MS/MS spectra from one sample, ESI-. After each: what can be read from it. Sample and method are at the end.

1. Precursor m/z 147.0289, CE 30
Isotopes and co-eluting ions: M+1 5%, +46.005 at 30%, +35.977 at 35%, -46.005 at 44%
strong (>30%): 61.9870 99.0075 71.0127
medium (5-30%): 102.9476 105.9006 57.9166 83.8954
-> Ion formula probably C5H7O5-. Much of the strong signal is not assigned to this ion. Retention time: 1.7 min.

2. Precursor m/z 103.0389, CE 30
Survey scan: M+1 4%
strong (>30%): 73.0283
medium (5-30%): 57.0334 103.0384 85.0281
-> Ion formula probably C4H7O3-. Retention time: 1.7 min.
Peak formulas, by exact mass: 57.0334: C3H5O- (loss of CH2O2); 73.0283: C3H5O2- (loss of CH2O); 85.0281: C4H5O2- (loss of H2O); 103.0384: C4H7O3- precursor

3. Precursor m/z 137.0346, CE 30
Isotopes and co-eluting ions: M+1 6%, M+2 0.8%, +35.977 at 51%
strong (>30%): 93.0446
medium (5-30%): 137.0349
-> Likely formula C6H6N2O2 ([M-H]-, ion C6H5N2O2-). A better scan would help confirm this. Retention time: 1.7 min.
Structure candidates for C6H6N2O2 [M-H]-, most likely first: 0.10 6-aminonicotinic acid, Nc1ccc(C(=O)O)cn1; 0.04 2-aminonicotinic acid, Nc1ncccc1C(=O)O; 0.03 5-methylidene-4H-pyridazine-6-carboxylic acid, C=C1CC=NN=C1C(=O)O; 0.03 Urocanic acid, O=C(O)C=Cc1cnc[nH]1; 0.03 4-aminonicotinic acid, Nc1ccncc1C(=O)O; 0.77 not listed
Peak formulas, by exact mass: 93.0446: C5H5N2- (loss of CO2); 137.0349: C6H5N2O2- precursor

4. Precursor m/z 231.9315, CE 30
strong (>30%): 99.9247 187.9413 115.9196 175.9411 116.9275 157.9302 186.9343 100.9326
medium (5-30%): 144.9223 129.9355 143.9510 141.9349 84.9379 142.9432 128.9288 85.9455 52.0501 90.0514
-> Likely inorganic or metal-containing ion. Retention time: 1.8 min.

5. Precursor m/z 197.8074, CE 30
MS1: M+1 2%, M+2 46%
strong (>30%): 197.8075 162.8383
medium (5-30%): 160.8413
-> Likely inorganic or metal-containing ion. A better scan would help confirm this. Retention time: 1.8 min.

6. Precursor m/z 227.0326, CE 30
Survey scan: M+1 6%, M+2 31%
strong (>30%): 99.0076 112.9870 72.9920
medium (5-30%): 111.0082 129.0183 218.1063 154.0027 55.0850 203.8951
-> Likely formula C7H12O6 ([M+Cl]-, ion C7H12ClO6-). Another ion of the same compound would help confirm this. Retention time: 1.8 min.
Peak formulas, by exact mass: 72.9920: C2HO3- (loss of C5H11ClO3); 99.0076: C4H3O3- (loss of C3H9ClO3); 111.0082: C5H3O3- (loss of C2H9ClO3); 112.9870: C4HO4- (loss of C3H11ClO2); 129.0183: C5H5O4- (loss of C2H7ClO2)

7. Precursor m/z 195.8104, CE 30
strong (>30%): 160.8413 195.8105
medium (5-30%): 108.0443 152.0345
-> Likely inorganic or metal-containing ion. A better scan would help confirm this. Retention time: 1.8 min.

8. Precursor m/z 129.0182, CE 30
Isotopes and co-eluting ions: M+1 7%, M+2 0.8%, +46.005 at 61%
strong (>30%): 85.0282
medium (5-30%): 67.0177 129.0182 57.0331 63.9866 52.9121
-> Composition C5H5O4-; not identified further. A better scan would help confirm this. Retention time: 1.8 min.
Peak formulas, by exact mass: 57.0331: C3H5O- (loss of C2O3); 67.0177: C4H3O- (loss of CH2O3); 85.0282: C4H5O2- (loss of CO2); 129.0182: C5H5O4- precursor

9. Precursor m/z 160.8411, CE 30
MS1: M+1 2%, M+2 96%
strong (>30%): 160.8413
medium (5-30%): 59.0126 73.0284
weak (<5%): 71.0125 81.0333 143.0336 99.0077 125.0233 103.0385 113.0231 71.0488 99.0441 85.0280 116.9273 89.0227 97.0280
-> No formula scored well. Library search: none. Retention time: 1.8 min.

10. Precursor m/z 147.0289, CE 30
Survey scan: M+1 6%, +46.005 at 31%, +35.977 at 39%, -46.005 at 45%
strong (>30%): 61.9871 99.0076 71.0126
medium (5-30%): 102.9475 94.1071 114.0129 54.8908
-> Ion formula probably C5H7O5-. Much of the strong signal is not assigned to this ion. Retention time: 1.8 min.

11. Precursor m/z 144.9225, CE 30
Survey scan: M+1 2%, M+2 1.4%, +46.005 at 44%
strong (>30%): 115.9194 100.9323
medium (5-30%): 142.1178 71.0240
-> Likely inorganic or metal-containing ion. Retention time: 1.8 min.

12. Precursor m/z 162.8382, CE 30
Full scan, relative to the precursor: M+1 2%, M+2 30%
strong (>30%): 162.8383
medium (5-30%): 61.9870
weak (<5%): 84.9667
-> Likely inorganic or metal-containing ion. A better scan would help confirm this. Retention time: 1.8 min.

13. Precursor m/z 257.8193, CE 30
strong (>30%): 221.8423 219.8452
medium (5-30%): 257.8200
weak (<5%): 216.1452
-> Likely inorganic or metal-containing ion. A better scan would help confirm this. Retention time: 1.8 min.

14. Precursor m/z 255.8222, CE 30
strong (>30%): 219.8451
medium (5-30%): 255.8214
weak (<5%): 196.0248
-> Likely inorganic or metal-containing ion. Retention time: 1.8 min.

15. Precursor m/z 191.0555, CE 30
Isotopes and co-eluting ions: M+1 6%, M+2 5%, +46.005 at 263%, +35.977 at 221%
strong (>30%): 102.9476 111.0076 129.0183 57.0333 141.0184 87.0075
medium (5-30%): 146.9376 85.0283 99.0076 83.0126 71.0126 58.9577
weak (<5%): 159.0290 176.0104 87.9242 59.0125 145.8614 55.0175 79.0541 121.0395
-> Composition C7H11O6-; not identified further. Retention time: 1.8 min.
Peak formulas, by exact mass: 57.0333: C3H5O- (loss of C4H6O5); 71.0126: C3H3O2- (loss of C4H8O4); 83.0126: C4H3O2- (loss of C3H8O4); 85.0283: C4H5O2- (loss of C3H6O4); 87.0075: C3H3O3- (loss of C4H8O3); 99.0076: C4H3O3- (loss of C3H8O3); 111.0076: C5H3O3- (loss of C2H8O3); 129.0183: C5H5O4- (loss of C2H6O2); 141.0184: C6H5O4- (loss of CH6O2)

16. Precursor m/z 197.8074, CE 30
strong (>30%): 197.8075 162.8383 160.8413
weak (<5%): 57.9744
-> Likely inorganic or metal-containing ion. A better scan would help confirm this. Retention time: 1.8 min.

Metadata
Organism: Arabidopsis thaliana
Acquired on: Thermo Q Exactive HF hybrid Orbitrap
Method: HILIC amide, negative mode
Material: plant tissue
Study: Arabidopsis Nit1 knockout metabolomics
Accession: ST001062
